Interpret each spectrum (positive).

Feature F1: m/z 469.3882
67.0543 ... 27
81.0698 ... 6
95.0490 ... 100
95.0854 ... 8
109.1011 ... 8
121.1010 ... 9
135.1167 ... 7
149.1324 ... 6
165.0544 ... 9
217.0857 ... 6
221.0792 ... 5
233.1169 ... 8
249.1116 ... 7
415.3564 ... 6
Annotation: Tentative composition C28H53O5+. This ion alone may not settle the call. (p = 0.62). Observed at 288 s.
Peak formulas, by exact mass: 67.0543 C5H7+; 81.0698 C6H9+; 95.0490 C6H7O+; 95.0854 C7H11+; 109.1011 C8H13+; 121.1010 C9H13+; 135.1167 C10H15+; 149.1324 C11H17+; 165.0544 C9H9O3+; 415.3564 C28H47O2+

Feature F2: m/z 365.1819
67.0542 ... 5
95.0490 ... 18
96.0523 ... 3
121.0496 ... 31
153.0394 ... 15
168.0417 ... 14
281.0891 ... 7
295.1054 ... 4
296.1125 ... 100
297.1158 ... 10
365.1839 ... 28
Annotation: Small ions: 121.0496 C4H9O4+, 95.0490 C6H7O+, 67.0542 C5H7+. No formula scored well. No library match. Observed at 286 s.

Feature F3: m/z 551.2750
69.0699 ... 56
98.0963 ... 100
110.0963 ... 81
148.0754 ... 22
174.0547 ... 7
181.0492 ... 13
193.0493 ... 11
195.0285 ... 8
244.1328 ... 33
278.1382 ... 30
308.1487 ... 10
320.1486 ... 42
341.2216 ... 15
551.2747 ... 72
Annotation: Ion C31H39N2O7+, likely [M+H]+ of C31H38N2O7; structure open. This scan alone may not settle the call. (p = 0.70). Observed at 287 s.
Peak formulas, by exact mass: 69.0699 C5H9+; 98.0963 C6H12N+; 110.0963 C7H12N+; 148.0754 C9H10NO+; 174.0547 C10H8NO2+; 181.0492 C9H9O4+; 193.0493 C10H9O4+; 195.0285 C9H7O5+; 244.1328 C15H18NO2+; 278.1382 C15H20NO4+; 308.1487 C16H22NO5+; 320.1486 C17H22NO5+; 341.2216 C21H29N2O2+; 551.2747 C31H39N2O7+ (precursor)

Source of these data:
Source given for the study: Alternaria
Mass spectrometer: Q Exactive
Sample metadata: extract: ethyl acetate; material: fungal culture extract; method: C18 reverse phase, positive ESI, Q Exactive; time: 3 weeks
Data set: Chemical and Genetic Fungal Diversity
